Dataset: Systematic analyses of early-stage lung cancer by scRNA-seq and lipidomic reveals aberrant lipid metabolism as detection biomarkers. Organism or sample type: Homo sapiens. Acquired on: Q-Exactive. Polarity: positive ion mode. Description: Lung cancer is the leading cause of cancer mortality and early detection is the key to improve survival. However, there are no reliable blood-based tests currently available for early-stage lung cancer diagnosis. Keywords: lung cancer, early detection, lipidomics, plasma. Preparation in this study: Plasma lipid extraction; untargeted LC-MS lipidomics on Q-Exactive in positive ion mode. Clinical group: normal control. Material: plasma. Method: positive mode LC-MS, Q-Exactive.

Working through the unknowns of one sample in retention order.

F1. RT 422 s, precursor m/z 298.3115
57.071:2[C4H9+] 59.061:4 69.071:3[C5H9+] 74.061:19[C3H8NO+] 91.932:3 95.086:6[C7H11+] 116.071:3 207.123:2 298.312:100[C19H40NO+ (precursor)]
-> Ion C19H40NO+, likely [M+H]+ of C19H39NO; structure open.

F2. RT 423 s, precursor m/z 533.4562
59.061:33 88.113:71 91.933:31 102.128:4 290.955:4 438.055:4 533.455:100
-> The ion is C32H62NaO4+. This ion alone may not settle the call. Some main peaks are unassigned, so the spectrum may be mixed.

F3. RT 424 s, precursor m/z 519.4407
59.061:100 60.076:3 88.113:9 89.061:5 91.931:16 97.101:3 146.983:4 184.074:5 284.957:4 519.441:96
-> Tentative composition C31H60NaO4+. This ion alone may not settle the call. Some main peaks are unassigned, so the spectrum may be mixed.

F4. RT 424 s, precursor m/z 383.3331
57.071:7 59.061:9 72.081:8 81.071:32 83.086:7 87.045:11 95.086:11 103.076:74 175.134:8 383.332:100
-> Tentative composition C27H43O+. This spectrum alone may not be enough to confirm it.

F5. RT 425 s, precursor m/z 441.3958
57.071:35[C4H9+] 59.061:100 71.087:31[C5H11+] 85.102:8[C6H13+] 88.113:18 101.060:31[C5H9O2+] 102.129:4 111.045:35[C6H7O2+] 129.055:25[C6H9O3+] 147.066:29[C6H11O4+]
-> Ion C27H53O4+, likely [M+H]+ of C27H52O4; structure open. Class: Fatty Acyls.
Chance of each structure for C27H52O4 [M+H]+: CCCCCCCCCCCCCOC(=O)CCCCC(=O)OCCCCCCCC (in silico) 14%; other 86%

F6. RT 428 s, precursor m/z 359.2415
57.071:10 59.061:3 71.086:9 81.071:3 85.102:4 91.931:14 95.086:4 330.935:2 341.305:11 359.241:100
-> The ion is C17H36NaO6+. This ion alone may not settle the call.

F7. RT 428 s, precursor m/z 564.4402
59.061:18 60.082:3 86.097:14[C5H12N+] 88.113:5[C5H14N+] 89.061:4 91.930:13 104.108:100[C5H14NO+] 125.000:5[C2H6O4P+] 184.074:16 564.441:36[C30H63NO6P+ (precursor)]
-> Ion C30H63NO6P+, likely [M+H]+ of C30H62NO6P; structure open. Class: Glycerophospholipids.

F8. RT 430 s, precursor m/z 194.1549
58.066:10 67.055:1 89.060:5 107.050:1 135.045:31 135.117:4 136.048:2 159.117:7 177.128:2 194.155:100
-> Ion C12H20NO+, likely [M+H]+ of C12H19NO; structure open.
